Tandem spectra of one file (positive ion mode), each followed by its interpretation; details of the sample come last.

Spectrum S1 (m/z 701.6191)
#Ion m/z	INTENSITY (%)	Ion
384.326	100
401.352	37
105.070	16	C8H9+
131.086	16	C10H11+
355.299	12
117.070	10	C9H9+
665.598	6
145.101	5	C11H13+
367.300	5	C26H39O+
122.096	2
201.164	2
187.148	2
159.116	2
173.133	2
143.086	2
215.179	2
157.101	1
95.086	1
Annotation: Ion formula probably C44H81N2O4+. Likely class: Fatty Acyls. Confidence 0.67. Elutes at 28.2 min.
Structure candidates for C44H80N2O4 [M+H]+, most likely first: 42% CCCCCCC(O)CCCCCCCCCCC(=O)NCc1cccc(CNC(=O)CCCCCCCCCCC(O)CCCCCC)c1 | 58% not listed

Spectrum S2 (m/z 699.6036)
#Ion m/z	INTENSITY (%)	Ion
384.325	100
105.070	76	C8H9+
417.347	44
400.314	28
401.352	26
122.096	21	C8H12N+
117.070	20	C9H9+
131.085	20	C10H11+
382.309	20
681.590	15
399.338	14	C26H43N2O+
355.298	9	C20H39N2O3+
145.101	7	C11H13+
353.286	7	C25H37O+
299.062	6
105.001	6
216.923	5
400.364	5
Annotation: Ion formula probably C44H79N2O4+. Confidence 0.64. Elutes at 28.2 min.
Structure candidates for C44H78N2O4 [M+H]+, most likely first: 15% CCCCCCC(O)CC=CCCCCCCCC(=O)NCc1cccc(CNC(=O)CCCCCCCCCCC(O)CCCCCC)c1 (in silico) | 85% not listed

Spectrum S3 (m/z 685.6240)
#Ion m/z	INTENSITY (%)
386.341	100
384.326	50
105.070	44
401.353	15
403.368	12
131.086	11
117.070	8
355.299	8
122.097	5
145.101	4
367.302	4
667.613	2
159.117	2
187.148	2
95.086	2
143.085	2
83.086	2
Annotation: Ion formula probably C44H81N2O3+. Elutes at 28.1 min.

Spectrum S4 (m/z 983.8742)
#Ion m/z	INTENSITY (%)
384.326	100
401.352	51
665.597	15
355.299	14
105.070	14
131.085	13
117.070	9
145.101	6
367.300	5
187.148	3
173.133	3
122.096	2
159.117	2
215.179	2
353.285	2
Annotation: Small ions: 131.085 C10H11+, 117.070 C9H9+, 105.070 C8H9+. No formula scored well. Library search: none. Elutes at 28.2 min.

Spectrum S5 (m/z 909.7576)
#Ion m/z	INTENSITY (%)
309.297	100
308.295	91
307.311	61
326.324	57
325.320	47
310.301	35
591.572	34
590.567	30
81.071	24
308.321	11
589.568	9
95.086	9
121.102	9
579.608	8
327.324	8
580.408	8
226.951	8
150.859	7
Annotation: Small ions: 121.102 C9H13+, 95.086 C7H11+, 81.071 C6H9+. No formula scored well. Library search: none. Elutes at 28.1 min.

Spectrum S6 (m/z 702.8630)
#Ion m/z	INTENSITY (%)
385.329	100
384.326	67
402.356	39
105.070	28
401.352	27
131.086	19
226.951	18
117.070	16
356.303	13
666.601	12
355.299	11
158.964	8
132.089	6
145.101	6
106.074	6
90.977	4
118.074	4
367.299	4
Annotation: Small ions: 131.086 C10H11+, 117.070 C9H9+, 105.070 C8H9+. No formula scored well. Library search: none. Elutes at 28.1 min.

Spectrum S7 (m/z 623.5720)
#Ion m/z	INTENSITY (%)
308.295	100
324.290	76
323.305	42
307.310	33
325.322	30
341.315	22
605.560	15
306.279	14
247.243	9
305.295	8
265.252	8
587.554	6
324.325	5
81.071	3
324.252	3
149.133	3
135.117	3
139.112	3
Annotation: Likely formula C38H74N2O4 ([M+H]+, ion C38H75N2O4+). Elutes at 28.3 min.

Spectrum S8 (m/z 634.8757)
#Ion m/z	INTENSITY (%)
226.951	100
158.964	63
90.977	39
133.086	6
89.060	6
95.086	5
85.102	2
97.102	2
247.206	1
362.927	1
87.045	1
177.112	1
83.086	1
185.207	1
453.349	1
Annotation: Likely inorganic or metal-containing ion. Confidence 0.80. Elutes at 28.2 min.

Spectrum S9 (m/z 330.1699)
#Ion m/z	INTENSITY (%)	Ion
133.065	100	C9H9O+
163.075	52	C10H11O2+
107.049	40	C7H7O+
105.070	38	C8H9+
121.065	30	C8H9O+
98.985	20
159.080	18	C11H11O+
189.091	18	C12H13O2+
147.080	14	C10H11O+
145.065	13	C10H9O+
177.091	10
171.080	9
91.055	7	C7H7+
131.049	6	C9H7O+
135.081	6	C9H11O+
131.085	5	C10H11+
119.049	4	C8H7O+
207.101	3
Annotation: [M+NH4]+ of C19H20O4; a weak lead is c1cc(OCC2CO2)ccc1Cc1ccc(OCC2CO2)cc1 or something close to it. Likely class: Benzene and substituted derivatives. Confidence 0.57. Elutes at 28.2 min.
Structure candidates for C19H20O4 [M+NH4]+, most likely first: 18% c1cc(OCC2CO2)ccc1Cc1ccc(OCC2CO2)cc1 | 12% c1ccc(OCC2CO2)c(Cc2ccccc2OCC2CO2)c1 | 7% c1ccc(OCC2CO2)c(Cc2ccc(OCC3CO3)cc2)c1 | 63% not listed

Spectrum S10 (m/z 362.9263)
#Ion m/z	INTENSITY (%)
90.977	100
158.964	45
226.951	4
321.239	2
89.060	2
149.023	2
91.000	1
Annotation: Reads as salt cluster ion (C5H5O10Na6+). Confidence 0.94. Elutes at 28.1 min.

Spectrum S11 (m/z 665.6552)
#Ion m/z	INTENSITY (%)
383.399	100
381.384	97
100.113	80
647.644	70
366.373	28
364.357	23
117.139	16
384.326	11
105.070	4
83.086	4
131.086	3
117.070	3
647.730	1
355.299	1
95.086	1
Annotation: Likely formula C42H84N2O3 ([M+H]+, ion C42H85N2O3+). Elutes at 28.4 min.

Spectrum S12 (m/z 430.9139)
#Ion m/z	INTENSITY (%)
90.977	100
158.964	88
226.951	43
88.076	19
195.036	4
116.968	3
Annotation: Reads as salt cluster ion (C6H6O12Na7+). Confidence 0.84. Elutes at 28.4 min.

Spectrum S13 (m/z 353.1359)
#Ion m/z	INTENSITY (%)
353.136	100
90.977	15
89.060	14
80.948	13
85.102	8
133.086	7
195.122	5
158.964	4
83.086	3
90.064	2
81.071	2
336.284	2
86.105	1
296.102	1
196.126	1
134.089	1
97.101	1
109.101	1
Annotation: Small ions: 109.101 C8H13+, 97.101 C7H13+, 89.060 C4H9O2+, 85.102 C6H13+, 83.086 C6H11+, 81.071 C6H9+. No formula scored well. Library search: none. Elutes at 28.3 min.

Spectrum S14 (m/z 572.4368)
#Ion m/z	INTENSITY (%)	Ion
89.060	100	C4H9O2+
133.086	78	C6H13O3+
85.102	41	C6H13+
177.112	20	C8H17O4+
87.044	5	C4H7O2+
117.091	4	C6H13O2+
141.163	4
99.117	4
83.086	3
220.173	3
99.902	3
Annotation: [M+NH4]+ of C28H58O10; a weak lead is CCCCCCCCCCOCCOCCOCCOCCOCCOCCOCCOCCOCCO or something close to it. Likely class: Organooxygen compounds. Confidence 0.52. Elutes at 28.1 min.
Structure candidates for C28H58O10 [M+NH4]+, most likely first: 32% CCCCCCCCCCOCCOCCOCCOCCOCCOCCOCCOCCOCCO | 4% CC(C)CCCCCCCOCCOCCOCCOCCOCCOCCOCCOCCOCCO | 64% not listed

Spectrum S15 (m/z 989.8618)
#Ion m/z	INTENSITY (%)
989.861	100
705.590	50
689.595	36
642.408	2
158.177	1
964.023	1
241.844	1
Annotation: Ion formula probably C57H118N2O8P+. Elutes at 28.1 min.

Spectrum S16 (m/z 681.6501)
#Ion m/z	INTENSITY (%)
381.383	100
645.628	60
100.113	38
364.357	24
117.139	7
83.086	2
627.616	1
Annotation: Ion formula C42H85N2O4+; adduct and structure open. Elutes at 28.3 min.

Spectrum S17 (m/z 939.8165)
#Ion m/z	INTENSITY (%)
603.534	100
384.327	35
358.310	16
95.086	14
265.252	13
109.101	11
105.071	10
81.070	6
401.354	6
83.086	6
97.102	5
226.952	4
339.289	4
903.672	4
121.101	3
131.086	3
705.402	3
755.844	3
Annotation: Small ions: 109.101 C8H13+, 105.071 C8H9+, 97.102 C7H13+, 95.086 C7H11+, 83.086 C6H11+, 81.070 C6H9+. No formula scored well. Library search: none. Elutes at 28.2 min.

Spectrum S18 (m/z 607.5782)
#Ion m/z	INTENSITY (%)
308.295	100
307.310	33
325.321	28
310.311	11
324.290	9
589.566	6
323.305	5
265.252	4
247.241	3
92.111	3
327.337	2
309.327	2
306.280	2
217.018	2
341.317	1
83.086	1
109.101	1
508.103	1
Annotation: Likely formula C38H74N2O3 ([M+H]+, ion C38H75N2O3+). Elutes at 28.2 min.

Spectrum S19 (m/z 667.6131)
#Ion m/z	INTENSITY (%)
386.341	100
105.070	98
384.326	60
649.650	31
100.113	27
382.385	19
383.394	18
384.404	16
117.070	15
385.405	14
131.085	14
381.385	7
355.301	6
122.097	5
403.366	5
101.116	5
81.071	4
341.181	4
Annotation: Small ions: 122.097 C8H12N+, 117.070 C9H9+, 105.070 C8H9+, 100.113 C6H14N+. No formula scored well. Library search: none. Elutes at 28.1 min.

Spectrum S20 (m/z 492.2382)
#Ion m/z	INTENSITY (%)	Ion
163.075	100	C10H11O2+
133.065	88	C9H9O+
107.050	70	C7H7O+
145.065	52	C10H9O+
105.070	43	C8H9+
121.065	30	C8H9O+
159.080	30	C11H11O+
147.080	25	C10H11O+
171.080	17
189.092	16	C12H13O2+
91.055	15	C7H7+
177.091	11	C11H13O2+
131.085	9	C10H11+
220.935	8
251.107	5	C17H15O2+
119.049	4	C8H7O+
265.122	4
239.107	4	C16H15O2+
Annotation: Likely formula C29H30O6 ([M+NH4]+, ion C29H34NO6+). Likely class: Benzene and substituted derivatives. Confidence 0.99. Elutes at 28.3 min.
Structure candidates for C29H30O6 [M+NH4]+, most likely first: 9% c1ccc(OCC2CO2)c(Cc2cccc(Cc3ccccc3OCC3CO3)c2OCC2CO2)c1 | 6% CC(c1ccc(OCC2CO2)cc1)(c1ccc(OCC2CO2)cc1)c1ccc(OCC2CO2)cc1 | 4% c1cc(OCC2CO2)ccc1Cc1ccc(Cc2ccc(OCC3CO3)cc2)c(OCC2CO2)c1 | 81% not listed

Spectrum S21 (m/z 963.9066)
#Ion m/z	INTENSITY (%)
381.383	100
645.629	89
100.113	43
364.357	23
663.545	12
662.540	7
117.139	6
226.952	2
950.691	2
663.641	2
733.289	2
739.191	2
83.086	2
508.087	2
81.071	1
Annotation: Small ions: 117.139 C6H17N2+, 100.113 C6H14N+. No formula scored well. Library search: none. Elutes at 28.3 min.

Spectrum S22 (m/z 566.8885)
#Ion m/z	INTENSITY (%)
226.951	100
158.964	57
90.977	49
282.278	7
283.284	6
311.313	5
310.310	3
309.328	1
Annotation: Reads as salt cluster ion (C8O8F12Na5+). Confidence 0.82. Elutes at 28.3 min.

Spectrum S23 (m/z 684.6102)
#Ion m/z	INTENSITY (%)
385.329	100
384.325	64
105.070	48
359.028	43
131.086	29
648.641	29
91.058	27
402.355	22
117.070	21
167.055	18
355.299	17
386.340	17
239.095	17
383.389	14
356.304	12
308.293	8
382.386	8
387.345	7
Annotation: Small ions: 131.086 C10H11+, 117.070 C9H9+, 105.070 C8H9+. No formula scored well. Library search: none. Elutes at 28.3 min.

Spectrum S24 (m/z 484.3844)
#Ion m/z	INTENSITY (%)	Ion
89.060	100	C4H9O2+
133.086	66	C6H13O3+
85.102	41	C6H13+
177.112	17	C8H17O4+
83.086	10	C6H11+
141.163	7	C10H21+
327.200	6
117.091	5	C6H13O2+
99.117	5	C7H15+
87.045	4	C4H7O2+
467.358	2
107.071	2
273.242	2
97.102	2
185.189	2
229.216	1
131.070	1
239.145	1
Annotation: [M+NH4]+ of C24H50O8; a weak lead is CCCCCCCCCCOCCOCCOCCOCCOCCOCCOCCO or something close to it. Likely class: Organooxygen compounds. Confidence 0.54. Elutes at 28.3 min.
Structure candidates for C24H50O8 [M+NH4]+, most likely first: 54% CCCCCCCCCCOCCOCCOCCOCCOCCOCCOCCO | 46% not listed

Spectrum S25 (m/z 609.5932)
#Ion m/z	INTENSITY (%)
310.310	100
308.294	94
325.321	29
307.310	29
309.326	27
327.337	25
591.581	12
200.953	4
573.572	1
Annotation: Ion formula C38H77N2O3+; adduct and structure open. Elutes at 28.1 min.

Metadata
Organism: Homo sapiens
MS platform: Exactive (Thermo Scientific)
Material: hepatoma cells
Treatment: untreated control
Extract: chloroform/methanol
Strain: HepG2
Dataset: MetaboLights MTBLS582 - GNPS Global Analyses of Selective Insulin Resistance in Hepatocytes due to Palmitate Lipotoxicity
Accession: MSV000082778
